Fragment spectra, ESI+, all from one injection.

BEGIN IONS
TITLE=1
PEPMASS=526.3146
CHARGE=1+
55.0547 6 C4H7+
57.0338 6 C3H5O+
57.0702 25 C4H9+
60.0448 10 C2H6NO+
67.0543 6 C5H7+
69.0701 6 C5H9+
70.0287 5 C3H4NO+
71.0856 13 C5H11+
76.8929 3
81.0699 5 C6H9+
83.0857 13 C6H11+
85.1013 14 C6H13+
88.0394 52 C3H6NO2+
95.0858 10 C7H11+
97.1016 6 C7H13+
98.8720 4
98.9844 25 H4O4P+
106.0502 27 C3H8NO3+
109.1013 8 C8H13+
155.0102 22 C3H8O5P+
169.0090 5
202.0840 4 C5H17NO5P+
212.2635 4
292.7674 5
341.3052 100 C21H41O3+ (loss of C3H8NO6P)
351.0192 5
354.2999 7 C21H40NO3+ (loss of C3H9O6P)
366.2553 4
390.6795 4
421.2730 20 C21H42O6P+ (loss of C3H7NO3)
443.4511 6
494.2637 5
END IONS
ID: A weak lead: LPS 18:0, C24H48NO9P, [M+H]+. (p = 0.69). Elutes at 5.7 min.

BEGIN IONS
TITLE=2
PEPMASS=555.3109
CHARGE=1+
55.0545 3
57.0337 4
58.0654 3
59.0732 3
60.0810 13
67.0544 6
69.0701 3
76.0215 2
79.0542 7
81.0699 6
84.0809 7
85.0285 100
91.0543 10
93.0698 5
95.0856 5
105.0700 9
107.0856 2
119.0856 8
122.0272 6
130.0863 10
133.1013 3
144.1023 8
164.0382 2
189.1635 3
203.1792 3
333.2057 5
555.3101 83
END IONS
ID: Low-mass fragments fit 144.1023 C7H14NO2+, 130.0863 C6H12NO2+, 119.0856 C9H11+, 105.0700 C8H9+, 91.0543 C7H7+, 85.0285 C4H5O2+, 84.0809 C5H10N+, 81.0699 C6H9+, 79.0542 C6H7+, 67.0544 C5H7+, 60.0810 C3H10N+. Candidate ion formulas, none certain: C28H47N2O7S+, score 0.48. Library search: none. Elutes at 5.9 min.

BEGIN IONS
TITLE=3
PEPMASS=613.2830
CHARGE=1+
81.0700 8 C6H9+
93.0700 5 C7H9+
95.0857 7 C7H11+
105.0701 10 C8H9+
107.0856 7 C8H11+
109.1011 5 C8H13+
119.0858 8 C9H11+
121.1015 6 C9H13+
126.0221 66 C2H8NO3S+
131.0857 7 C10H11+
133.1014 7 C10H13+
135.1169 5 C10H15+
143.0855 6 C11H11+
145.1016 8 C11H13+
147.1169 5 C11H15+
157.1014 8 C12H13+
159.1173 10 C12H15+
169.1016 5 C13H13+
171.1170 10 C13H15+
183.1174 6 C14H15+
185.1328 8 C14H17+
199.1478 11 C15H19+
208.0643 13 C7H14NO4S+
209.1326 16
211.1485 6 C16H19+
213.1644 13 C16H21+
225.1633 5 C17H21+
227.1436 12 C16H19O+
227.1799 5 C17H23+
241.1956 5 C18H25+
319.2418 19
337.2526 38
462.2676 100
480.2787 52 C22H42NO10+ (loss of C4H7NS2)
498.2891 37
516.3002 18 C26H46NO7S+ (loss of H3NO3S)
END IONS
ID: Composition C26H49N2O10S2+; not identified further. (p = 0.97). Elutes at 6.0 min.

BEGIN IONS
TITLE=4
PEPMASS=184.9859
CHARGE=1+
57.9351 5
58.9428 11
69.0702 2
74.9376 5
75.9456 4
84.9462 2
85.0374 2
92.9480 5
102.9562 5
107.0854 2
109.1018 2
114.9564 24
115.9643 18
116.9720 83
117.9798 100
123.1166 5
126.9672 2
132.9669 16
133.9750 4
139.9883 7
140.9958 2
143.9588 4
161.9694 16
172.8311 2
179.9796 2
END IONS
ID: Likely inorganic or metal-containing ion. (p = 0.80). Elutes at 6.1 min.

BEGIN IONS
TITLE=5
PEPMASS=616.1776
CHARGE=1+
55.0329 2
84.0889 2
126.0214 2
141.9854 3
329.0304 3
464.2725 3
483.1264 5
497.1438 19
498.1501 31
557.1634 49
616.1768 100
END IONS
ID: Candidate ion formulas, none certain: C28H30N3O13+, score 0.13. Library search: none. Elutes at 6.1 min.

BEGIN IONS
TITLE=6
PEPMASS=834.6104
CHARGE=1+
81.0699 4 C6H9+
83.0860 3
86.0965 3
93.0704 3
95.0856 5 C7H11+
101.0598 3
105.0699 6 C8H9+
107.0856 8 C8H11+
109.1013 3
119.0858 6 C9H11+
121.1014 5 C9H13+
131.0858 4 C10H11+
133.1014 7 C10H13+
145.1012 7 C11H13+
147.1171 4 C11H15+
157.1010 5 C12H13+
159.1171 8 C12H15+
161.1329 3
171.1171 5 C13H15+
185.1325 8 C14H17+
199.1486 7 C15H19+
209.1329 4 C16H17+
213.1641 9 C16H21+
215.1802 3
227.1433 5 C16H19O+
227.1795 5 C17H23+
239.1796 4
241.1950 4
245.1531 4 C16H21O2+
254.2025 4
319.2434 5 C24H31+
337.2517 7 C24H33O+
355.2631 100 C24H35O2+
373.2734 74 C24H37O3+
391.2830 6 C24H39O4+
426.3218 33 C24H44NO5+
END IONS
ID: Tentatively cholic acid, CC(CCC(=O)O)C1CCC2C3C(O)CC4CC(O)CCC4(C)C3CC(O)C12C (C24H40O5, [2M+NH4]+). Class: Steroids and steroid derivatives. Another ion of the same compound would help confirm this. (p = 0.53). Elutes at 6.1 min.

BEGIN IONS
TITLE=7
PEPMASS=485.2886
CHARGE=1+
55.0546 3
57.0338 5 C3H5O+
57.0702 25 C4H9+
67.0544 5 C5H7+
69.0700 4 C5H9+
71.0856 20 C5H11+
81.0699 7 C6H9+
83.0856 4 C6H11+
85.1013 6 C6H13+
95.0855 7 C7H11+
98.9845 20 H4O4P+
109.1013 4 C8H13+
121.1565 2
155.0103 11 C3H8O5P+
216.1655 2
239.2368 3
313.2740 100 C19H37O3+ (loss of C3H9O6P)
449.2664 6 C22H42O7P+ (loss of 2 H2O)
END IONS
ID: A weak lead: LPG 16:0, C22H45O9P, [M+H]+. (p = 0.67). Elutes at 6.2 min.

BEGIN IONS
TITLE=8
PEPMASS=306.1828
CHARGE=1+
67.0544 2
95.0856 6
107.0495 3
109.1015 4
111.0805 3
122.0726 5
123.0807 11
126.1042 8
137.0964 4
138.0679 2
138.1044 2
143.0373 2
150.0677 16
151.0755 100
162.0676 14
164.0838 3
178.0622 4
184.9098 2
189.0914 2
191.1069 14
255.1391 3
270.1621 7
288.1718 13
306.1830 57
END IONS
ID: Neutral losses: H2O to 288.1718. Low-mass fragments fit 123.0807 C8H11O+, 95.0856 C7H11+. Candidate ion formulas, none certain: C14H29NO4P+, score 0.12; C16H24N3O3+, score 0.11. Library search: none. Elutes at 6.3 min.

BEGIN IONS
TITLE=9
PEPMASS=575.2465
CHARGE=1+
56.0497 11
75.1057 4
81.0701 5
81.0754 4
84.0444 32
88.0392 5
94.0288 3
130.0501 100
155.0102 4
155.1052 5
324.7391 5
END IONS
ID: Low-mass fragments fit 130.0501 C5H8NO3+, 84.0444 C4H6NO+, 56.0497 C3H6N+. No formula scored well. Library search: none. Elutes at 6.3 min.

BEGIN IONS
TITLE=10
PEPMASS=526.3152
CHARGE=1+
55.0546 6 C4H7+
57.0338 9 C3H5O+
57.0702 35 C4H9+
60.0446 11 C2H6NO+
67.0545 10 C5H7+
69.0699 5 C5H9+
70.0288 5 C3H4NO+
71.0857 26 C5H11+
81.0699 8 C6H9+
83.0856 7 C6H11+
85.1013 13 C6H13+
88.0394 79 C3H6NO2+
95.0856 15 C7H11+
97.1011 6 C7H13+
98.9842 31 H4O4P+
106.0500 31 C3H8NO3+
109.1014 7 C8H13+
155.0106 23 C3H8O5P+
173.0209 4 C3H10O6P+
267.2679 4 C18H35O+
308.2947 2
337.2735 4 C21H37O3+ (loss of C3H12NO6P)
341.3049 100 C21H41O3+ (loss of C3H8NO6P)
354.3001 10 C21H40NO3+ (loss of C3H9O6P)
421.2718 18 C21H42O6P+ (loss of C3H7NO3)
END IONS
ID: A weak lead: LPS 18:0, C24H48NO9P, [M+H]+. (p = 0.70). Elutes at 6.3 min.

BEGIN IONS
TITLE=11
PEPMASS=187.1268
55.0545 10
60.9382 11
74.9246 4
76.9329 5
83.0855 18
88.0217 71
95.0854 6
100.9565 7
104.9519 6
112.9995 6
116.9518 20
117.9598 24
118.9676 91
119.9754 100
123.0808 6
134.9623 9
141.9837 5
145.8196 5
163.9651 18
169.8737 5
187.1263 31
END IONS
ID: Ion formula probably C9H19N2S+. Some main peaks are unassigned, so the spectrum may be mixed. Elutes at 6.3 min.

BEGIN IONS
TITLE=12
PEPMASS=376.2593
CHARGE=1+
57.0702 42 C4H9+ from *C(C)(C)C
92.1301 2
94.0884 1
97.9062 1
125.0708 4 C6H9N2O+
126.0546 2 C6H8NO2+
183.1389 2 C11H19O2+ (loss of C10H15N3O)
191.1174 2 C11H15N2O+ (loss of C10H19NO2)
209.1292 9 C11H17N2O2+ (loss of C10H17NO)
218.1285 2
219.1124 3 C12H15N2O2+ (loss of C9H19NO)
275.1753 6 C16H23N2O2+ from *c1cc(NC(=O)C(C)(C)C)cc(NC(=O)C(C)(C)C)c1
292.2027 8 C16H26N3O2+ from *Nc1cc(NC(=O)C(C)(C)C)cc(NC(=O)C(C)(C)C)c1
293.1861 8 C16H25N2O3+ (loss of C5H9N)
302.1869 17 C17H24N3O2+ (loss of C4H10O)
376.2592 100 C21H34N3O3+ (precursor)
END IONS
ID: Likely CC(C)(C)C(=O)Nc1cc(NC(=O)C(C)(C)C)cc(NC(=O)C(C)(C)C)c1 (C21H33N3O3, [M+H]+). (p = 0.75). Elutes at 6.4 min.
Possible structures for C21H33N3O3 [M+H]+ (probability): CC(C)(C)C(=O)Nc1cc(NC(=O)C(C)(C)C)cc(NC(=O)C(C)(C)C)c1 (75%); other (25%)

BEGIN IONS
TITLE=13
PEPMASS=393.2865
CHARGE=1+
57.0702 17 C4H9+
84.0326 2
95.0854 2
103.0867 2
110.0713 3
141.9576 2
209.1290 5 C11H17N2O2+ (loss of C10H20N2O)
218.1288 3
275.1750 4 C16H23N2O2+ (loss of C5H14N2O)
292.2012 4
293.1866 4 C16H25N2O3+ (loss of C5H12N2)
299.1388 6
302.1865 8
376.2594 100 C21H34N3O3+ (loss of NH3)
END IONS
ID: Tentatively CC(C)(C)C(=O)Nc1cc(NC(=O)C(C)(C)C)cc(NC(=O)C(C)(C)C)c1 (C21H33N3O3, [M+NH4]+). (p = 0.59). Elutes at 6.5 min.
Possible structures for C21H33N3O3 [M+NH4]+ (probability): CC(C)(C)C(=O)Nc1cc(NC(=O)C(C)(C)C)cc(NC(=O)C(C)(C)C)c1 (59%); other (41%)

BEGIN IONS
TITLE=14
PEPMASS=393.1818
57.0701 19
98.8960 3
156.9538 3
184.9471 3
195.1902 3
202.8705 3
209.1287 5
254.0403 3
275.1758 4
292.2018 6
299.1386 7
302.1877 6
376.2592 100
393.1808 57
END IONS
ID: Ion formula probably C23H25N2O4+. A better scan would help confirm this. Some main peaks are unassigned, so the spectrum may be mixed. Elutes at 6.6 min.

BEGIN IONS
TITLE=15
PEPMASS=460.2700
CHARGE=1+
69.0336 5 C4H5O+
91.0543 3
107.0856 14 C8H11+
119.0857 100 C9H11+
129.0547 2
135.0806 20 C9H11O+
281.1385 4
415.2112 8 C24H31O6+ (loss of C2H7N)
END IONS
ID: Ion formula probably C26H38NO6+. A better scan would help confirm this. (p = 0.71). Elutes at 6.6 min.

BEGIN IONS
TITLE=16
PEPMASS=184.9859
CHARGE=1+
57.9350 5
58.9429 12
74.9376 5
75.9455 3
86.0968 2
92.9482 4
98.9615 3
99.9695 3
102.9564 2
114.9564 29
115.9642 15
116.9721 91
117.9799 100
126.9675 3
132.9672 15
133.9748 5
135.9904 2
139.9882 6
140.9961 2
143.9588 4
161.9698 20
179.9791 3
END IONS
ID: Likely inorganic or metal-containing ion. (p = 0.80). Elutes at 6.6 min.

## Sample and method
Sample origin: Mus musculus
Mass spectrometer: Q Exactive
Title: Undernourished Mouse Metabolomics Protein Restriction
